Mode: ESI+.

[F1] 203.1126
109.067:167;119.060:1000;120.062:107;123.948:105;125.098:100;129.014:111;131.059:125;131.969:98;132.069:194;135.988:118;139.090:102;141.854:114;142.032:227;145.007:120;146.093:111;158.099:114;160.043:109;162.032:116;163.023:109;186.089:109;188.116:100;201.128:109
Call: Small ions: 125.098 C8H13O+. Tentative formulas, best first: C7H15N4O3+ (score 0.17, explains 26%). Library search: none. It comes off at 2.0 min.

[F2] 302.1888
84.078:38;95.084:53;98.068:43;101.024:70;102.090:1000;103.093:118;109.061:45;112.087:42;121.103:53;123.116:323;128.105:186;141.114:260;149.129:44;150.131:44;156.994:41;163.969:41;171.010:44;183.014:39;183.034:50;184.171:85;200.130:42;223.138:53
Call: Tentative formulas, best first: C14H28N3O2S+ (score 0.10, explains 63%). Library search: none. It comes off at 0.9 min.

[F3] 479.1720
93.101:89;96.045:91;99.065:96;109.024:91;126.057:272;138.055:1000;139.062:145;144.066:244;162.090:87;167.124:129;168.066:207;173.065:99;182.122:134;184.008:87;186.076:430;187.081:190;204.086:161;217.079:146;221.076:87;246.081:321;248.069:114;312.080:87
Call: Small ions: 99.065 C3H7N4+. Formula: undetermined. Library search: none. It comes off at 0.6 min.

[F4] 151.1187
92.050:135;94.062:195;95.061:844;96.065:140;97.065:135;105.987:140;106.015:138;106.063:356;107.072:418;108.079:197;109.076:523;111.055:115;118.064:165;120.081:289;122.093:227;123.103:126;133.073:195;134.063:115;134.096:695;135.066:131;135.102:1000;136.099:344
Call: Mass differences fit C2H7N to 106.063. Formula: undetermined. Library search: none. It comes off at 0.8 min.

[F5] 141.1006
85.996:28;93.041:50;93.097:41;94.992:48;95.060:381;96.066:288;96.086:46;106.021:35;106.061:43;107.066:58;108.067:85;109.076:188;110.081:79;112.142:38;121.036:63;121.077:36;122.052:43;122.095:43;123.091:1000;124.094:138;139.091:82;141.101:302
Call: Ion C7H13N2O+, likely [M+H]+ of C7H12N2O; structure open. Estimated probability 0.84. It comes off at 0.4 min.
Peaks: 141.101 = C7H13N2O+ precursor; 123.091 = C7H11N2+ (H2O lost); 109.076 = C6H9N2+ (CH4O lost); 95.060 = C5H7N2+ (C2H6O lost)
Structure candidates for C7H12N2O [M+H]+, most likely first: 3-amino-5,6,7,7a-tetrahydro-1H-pyrrolizin-1-ol, NC1=CC(O)C2CCCN12 8%; 2-(1H-imidazol-2-yl)-2-methylpropan-1-ol, CC(C)(CO)c1ncc[nH]1 3%; other 89%

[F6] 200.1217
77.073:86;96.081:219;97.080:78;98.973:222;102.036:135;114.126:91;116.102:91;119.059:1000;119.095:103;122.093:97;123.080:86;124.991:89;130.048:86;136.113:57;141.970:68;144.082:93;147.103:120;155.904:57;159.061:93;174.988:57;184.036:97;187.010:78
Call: Small ions: 136.113 C9H14N+. Formula: undetermined. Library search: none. It comes off at 2.0 min.

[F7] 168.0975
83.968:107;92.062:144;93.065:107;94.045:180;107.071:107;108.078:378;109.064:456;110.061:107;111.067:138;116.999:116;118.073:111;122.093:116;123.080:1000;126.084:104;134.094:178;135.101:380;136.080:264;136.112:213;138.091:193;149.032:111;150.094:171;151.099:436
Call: Mass differences fit CH2O2 to 122.093, C2H4O2 to 108.078. Small ions: 135.101 C6H15O3+. Formula: undetermined. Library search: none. It comes off at 2.4 min.

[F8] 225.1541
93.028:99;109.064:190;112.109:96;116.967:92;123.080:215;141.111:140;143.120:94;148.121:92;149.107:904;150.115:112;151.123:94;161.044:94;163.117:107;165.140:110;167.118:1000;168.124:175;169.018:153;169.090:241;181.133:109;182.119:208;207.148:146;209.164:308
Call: Formula: undetermined. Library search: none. It comes off at 1.1 min.

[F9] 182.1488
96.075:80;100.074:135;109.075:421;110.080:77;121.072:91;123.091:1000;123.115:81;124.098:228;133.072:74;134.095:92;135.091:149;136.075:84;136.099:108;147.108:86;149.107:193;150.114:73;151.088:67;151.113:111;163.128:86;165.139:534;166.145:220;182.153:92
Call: Formula: undetermined. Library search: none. It comes off at 0.8 min.

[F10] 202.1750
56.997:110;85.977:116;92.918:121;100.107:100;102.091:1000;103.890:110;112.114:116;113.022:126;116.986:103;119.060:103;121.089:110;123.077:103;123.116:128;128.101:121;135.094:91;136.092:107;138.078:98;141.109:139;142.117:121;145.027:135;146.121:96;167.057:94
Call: Formula: undetermined. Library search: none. It comes off at 0.4 min.

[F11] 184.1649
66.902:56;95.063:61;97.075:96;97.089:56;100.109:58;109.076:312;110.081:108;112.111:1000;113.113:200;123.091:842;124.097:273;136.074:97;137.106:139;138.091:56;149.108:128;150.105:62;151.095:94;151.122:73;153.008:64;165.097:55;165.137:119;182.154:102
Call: Small ions: 112.111 C7H14N+. Formula: undetermined. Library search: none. It comes off at 0.9 min.

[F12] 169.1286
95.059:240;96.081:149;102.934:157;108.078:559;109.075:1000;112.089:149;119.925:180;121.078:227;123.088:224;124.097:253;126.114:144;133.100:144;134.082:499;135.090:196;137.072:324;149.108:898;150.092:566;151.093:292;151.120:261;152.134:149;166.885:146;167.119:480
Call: Mass differences fit H2O to 151.120, C2H6O to 123.088. Formula: undetermined. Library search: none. It comes off at 0.7 min.

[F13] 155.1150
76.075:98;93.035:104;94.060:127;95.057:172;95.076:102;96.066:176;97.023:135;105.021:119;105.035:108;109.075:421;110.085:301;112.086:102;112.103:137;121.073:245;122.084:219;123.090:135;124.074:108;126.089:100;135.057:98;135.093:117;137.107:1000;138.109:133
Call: Mass differences fit CH5N to 124.074, CH4O to 123.090. Small ions: 76.075 C3H10NO+. Formula: undetermined. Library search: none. It comes off at 0.4 min.

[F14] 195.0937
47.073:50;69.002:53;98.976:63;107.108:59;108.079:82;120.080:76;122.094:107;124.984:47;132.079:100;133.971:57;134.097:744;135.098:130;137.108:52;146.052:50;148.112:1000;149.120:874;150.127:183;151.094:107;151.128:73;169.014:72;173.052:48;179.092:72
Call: Tentative formulas, best first: C10H15N2S+ (score 0.18, explains 52%). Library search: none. It comes off at 2.3 min.

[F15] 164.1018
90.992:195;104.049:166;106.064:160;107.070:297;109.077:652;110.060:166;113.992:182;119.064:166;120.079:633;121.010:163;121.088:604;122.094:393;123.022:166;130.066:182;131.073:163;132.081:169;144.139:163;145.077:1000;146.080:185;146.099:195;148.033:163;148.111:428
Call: Formula: undetermined. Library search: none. It comes off at 0.7 min.

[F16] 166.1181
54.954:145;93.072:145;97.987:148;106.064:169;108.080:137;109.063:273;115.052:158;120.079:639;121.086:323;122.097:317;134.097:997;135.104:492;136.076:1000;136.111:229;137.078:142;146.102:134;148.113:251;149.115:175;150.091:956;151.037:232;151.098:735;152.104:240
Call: Small ions: 149.115 C7H17O3+. Formula: undetermined. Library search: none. It comes off at 2.4 min.

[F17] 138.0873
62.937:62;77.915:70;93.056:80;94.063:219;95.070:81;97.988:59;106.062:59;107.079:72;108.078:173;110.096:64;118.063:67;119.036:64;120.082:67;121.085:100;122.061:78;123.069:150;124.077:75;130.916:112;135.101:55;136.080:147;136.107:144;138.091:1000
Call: Mass differences fit CH2O to 108.078, CH4O to 106.062. Small ions: 121.085 C5H13O3+. Formula: undetermined. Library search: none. It comes off at 0.6 min.

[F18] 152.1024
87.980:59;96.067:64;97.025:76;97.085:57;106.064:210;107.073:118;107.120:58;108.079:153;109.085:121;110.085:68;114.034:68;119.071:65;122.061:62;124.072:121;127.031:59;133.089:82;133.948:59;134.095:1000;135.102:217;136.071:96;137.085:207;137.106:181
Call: Mass differences fit C2H4 to 124.072. Formula: undetermined. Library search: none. It comes off at 0.5 min.

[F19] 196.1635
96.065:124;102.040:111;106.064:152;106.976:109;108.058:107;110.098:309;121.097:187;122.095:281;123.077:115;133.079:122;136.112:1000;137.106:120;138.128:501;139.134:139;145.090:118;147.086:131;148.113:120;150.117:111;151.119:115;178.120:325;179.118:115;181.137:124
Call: Formula: undetermined. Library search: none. It comes off at 0.5 min.

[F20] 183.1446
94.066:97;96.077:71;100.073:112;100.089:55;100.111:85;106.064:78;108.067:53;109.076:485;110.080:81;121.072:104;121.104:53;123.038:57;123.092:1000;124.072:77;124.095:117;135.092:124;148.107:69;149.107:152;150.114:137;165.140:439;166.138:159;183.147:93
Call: Small ions: 100.111 C6H14N+. Formula: undetermined. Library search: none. It comes off at 0.8 min.

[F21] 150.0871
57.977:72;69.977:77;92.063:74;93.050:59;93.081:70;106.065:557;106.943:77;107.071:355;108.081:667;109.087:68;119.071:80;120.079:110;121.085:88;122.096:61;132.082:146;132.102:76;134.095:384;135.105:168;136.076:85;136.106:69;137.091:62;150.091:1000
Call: Small ions: 121.085 C5H13O3+. Formula: undetermined. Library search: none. It comes off at 0.7 min.

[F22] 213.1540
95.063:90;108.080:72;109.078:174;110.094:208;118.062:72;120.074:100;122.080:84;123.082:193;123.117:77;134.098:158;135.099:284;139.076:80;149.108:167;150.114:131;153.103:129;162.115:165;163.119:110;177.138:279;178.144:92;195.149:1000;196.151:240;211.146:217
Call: Small ions: 122.080 C4H12NO3+. Formula: undetermined. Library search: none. It comes off at 0.7 min.

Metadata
MS platform: impact
Extract: aerosol headspace collection
Method: injection 10 uL
Material: sea spray aerosol
Dataset: CAICE CARB C18 Aerosol Headspace Samples Maxis Impact LCMS Runs
